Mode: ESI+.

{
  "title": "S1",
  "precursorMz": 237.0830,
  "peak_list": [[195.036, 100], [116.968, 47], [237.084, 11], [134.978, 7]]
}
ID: Probably not a sample metabolite as such: calcium adduct ion, CaC8H21O3S+. (p = 0.93). Retention time: 41.0 min.

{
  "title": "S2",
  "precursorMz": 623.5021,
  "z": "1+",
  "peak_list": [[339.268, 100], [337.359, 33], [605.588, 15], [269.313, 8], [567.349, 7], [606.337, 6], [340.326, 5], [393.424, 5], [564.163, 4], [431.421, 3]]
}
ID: Best ion formula, uncertain: C41H67O4+. Retention time: 41.1 min.
Peak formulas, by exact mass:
339.268 = C24H35O+

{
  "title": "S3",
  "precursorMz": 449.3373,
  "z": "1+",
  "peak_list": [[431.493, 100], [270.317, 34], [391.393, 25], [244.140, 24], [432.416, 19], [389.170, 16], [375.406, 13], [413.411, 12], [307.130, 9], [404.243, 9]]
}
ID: Best ion formula, uncertain: C26H45N2O4+. This scan alone may not settle the call. Much of the strong signal is not assigned to this ion. Retention time: 41.2 min.

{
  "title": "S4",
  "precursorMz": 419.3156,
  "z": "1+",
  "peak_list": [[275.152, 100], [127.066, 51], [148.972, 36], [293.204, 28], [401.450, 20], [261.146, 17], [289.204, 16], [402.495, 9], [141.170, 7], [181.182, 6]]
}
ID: Best ion formula, uncertain: C26H43O4+. This scan alone may not settle the call. Much of the strong signal is not assigned to this ion. Retention time: 41.2 min.

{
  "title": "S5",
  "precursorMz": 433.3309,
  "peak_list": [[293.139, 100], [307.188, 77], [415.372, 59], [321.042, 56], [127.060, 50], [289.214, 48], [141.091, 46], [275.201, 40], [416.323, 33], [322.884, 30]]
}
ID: Best ion formula, uncertain: C27H45O4+. Much of the strong signal is not assigned to this ion. Retention time: 41.3 min.

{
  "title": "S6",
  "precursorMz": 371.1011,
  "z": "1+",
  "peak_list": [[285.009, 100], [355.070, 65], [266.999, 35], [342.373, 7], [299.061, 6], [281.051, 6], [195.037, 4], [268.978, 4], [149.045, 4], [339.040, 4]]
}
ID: Reads as siloxane background ion. This scan alone may not settle the call. (p = 0.93). Retention time: 41.3 min.

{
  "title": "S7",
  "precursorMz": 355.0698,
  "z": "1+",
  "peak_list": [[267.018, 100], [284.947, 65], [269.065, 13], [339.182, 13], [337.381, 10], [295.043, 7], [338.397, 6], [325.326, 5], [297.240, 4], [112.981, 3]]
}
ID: Reads as siloxane background ion. This scan alone may not settle the call. (p = 0.93). Retention time: 41.4 min.

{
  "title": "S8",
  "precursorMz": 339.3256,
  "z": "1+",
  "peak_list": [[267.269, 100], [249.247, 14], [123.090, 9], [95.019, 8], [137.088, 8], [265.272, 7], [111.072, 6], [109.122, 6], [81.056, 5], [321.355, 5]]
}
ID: C22H43O2+; most likely C22H42O2 as [M+H]+. No structure assigned. Retention time: 41.5 min.

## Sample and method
Species: Homo sapiens
MS platform: LTQ Orbitrap Velos
Study design: Primary human lung fibroblasts were infected with recombinant MERS coronavirus (icMERS-CoV) or mock-infected, and cells were collected over a 0 to 48 h time course for lipidomics. The design compares infected with time-matched mock cells, with five replicates per condition.
Method: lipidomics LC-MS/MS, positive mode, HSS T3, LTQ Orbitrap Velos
Time: 36 h
Treatment: icMERS-CoV infection
Material: primary lung fibroblasts
Study: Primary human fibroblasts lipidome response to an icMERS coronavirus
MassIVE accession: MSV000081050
